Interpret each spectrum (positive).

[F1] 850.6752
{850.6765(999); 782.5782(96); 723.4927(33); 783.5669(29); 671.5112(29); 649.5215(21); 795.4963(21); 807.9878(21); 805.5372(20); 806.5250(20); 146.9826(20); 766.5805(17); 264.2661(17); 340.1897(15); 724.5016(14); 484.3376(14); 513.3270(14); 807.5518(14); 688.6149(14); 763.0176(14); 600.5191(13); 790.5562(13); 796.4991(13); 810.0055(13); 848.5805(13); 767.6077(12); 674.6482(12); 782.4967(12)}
Best ion formula, uncertain: C48H93NNaO9+. Retention time: 14.5 min.

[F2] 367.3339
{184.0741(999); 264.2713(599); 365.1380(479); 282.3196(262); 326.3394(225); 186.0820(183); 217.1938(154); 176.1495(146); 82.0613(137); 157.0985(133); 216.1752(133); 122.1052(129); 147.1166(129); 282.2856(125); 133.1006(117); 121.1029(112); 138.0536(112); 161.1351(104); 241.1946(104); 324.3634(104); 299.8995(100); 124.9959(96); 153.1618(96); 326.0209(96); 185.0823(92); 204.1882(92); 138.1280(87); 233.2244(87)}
Low-mass fragments fit 138.1280 C9H16N+, 121.1029 C9H13+. Retention time: 10.4 min.

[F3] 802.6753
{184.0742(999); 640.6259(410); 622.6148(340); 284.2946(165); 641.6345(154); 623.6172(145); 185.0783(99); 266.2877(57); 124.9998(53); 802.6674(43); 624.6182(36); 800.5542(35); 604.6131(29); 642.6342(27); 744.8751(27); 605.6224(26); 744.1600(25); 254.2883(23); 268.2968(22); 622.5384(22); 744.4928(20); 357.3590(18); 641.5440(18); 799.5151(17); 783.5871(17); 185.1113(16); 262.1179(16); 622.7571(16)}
Mass differences fit C6H10O5 to 640.6259, C6H12O6 to 622.6148. Retention time: 13.8 min.

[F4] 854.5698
{854.5676(999) [C48H82NNaO8P+ precursor]; 850.6765(670); 671.5002(504); 851.6740(411); 795.4946(385) [C45H73NaO8P+ (C3H9N lost)]; 782.5671(332); 146.9823(240) [C2H5NaO4P+]; 851.5639(216); 672.5057(179); 184.0759(173) [C12H10NO+]; 783.5724(170); 796.5002(165); 852.6846(163); 852.5439(101); 724.5032(101) [C42H72NNaO5P+ (C6H10O3 lost)]; 207.9973(99); 649.5172(95); 86.0973(84) [C5H12N+]; 578.5237(65); 850.5612(65); 723.4889(62); 809.0042(62); 852.4921(62); 599.5055(62); 577.5280(59); 140.0678(58) [C5H11NNaO2+]; 797.4921(50); 467.2508(45)}
Best ion formula, uncertain: C48H82NNaO8P+. Likely class: Glycerophospholipids. Estimated probability 0.75. Retention time: 14.7 min.

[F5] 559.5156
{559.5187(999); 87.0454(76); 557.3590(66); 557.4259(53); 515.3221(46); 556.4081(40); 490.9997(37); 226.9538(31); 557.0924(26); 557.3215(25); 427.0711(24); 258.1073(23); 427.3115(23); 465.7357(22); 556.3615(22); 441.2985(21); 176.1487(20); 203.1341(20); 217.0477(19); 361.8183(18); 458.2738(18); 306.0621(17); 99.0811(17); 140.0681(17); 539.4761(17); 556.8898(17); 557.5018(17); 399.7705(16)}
Best ion formula, uncertain: C34H68N2NaO2+. This ion alone may not settle the call. Retention time: 14.5 min.

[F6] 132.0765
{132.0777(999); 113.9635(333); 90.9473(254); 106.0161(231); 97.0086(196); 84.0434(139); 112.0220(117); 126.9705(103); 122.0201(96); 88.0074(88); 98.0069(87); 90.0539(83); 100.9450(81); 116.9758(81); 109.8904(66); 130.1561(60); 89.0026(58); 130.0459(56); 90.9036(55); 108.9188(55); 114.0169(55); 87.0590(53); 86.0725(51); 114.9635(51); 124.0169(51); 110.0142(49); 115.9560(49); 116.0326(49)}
Best ion formula, uncertain: C4H10N3O2+. This spectrum alone may not be enough to confirm it. Retention time: 15.0 min.

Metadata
Organism: Mus musculus
Acquired on: maXis
Study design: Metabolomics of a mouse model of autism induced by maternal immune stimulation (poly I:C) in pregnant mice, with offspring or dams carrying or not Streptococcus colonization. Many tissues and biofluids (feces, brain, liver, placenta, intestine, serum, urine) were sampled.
Preparation in this study: Tissue and biofluid extracts analysed by LC-MS/MS on a Bruker maXis qTOF; dilution series and pooled mixes included as quality controls.
Sample metadata: treatment: poly I:C, no Streptococcus; material: brain
Title: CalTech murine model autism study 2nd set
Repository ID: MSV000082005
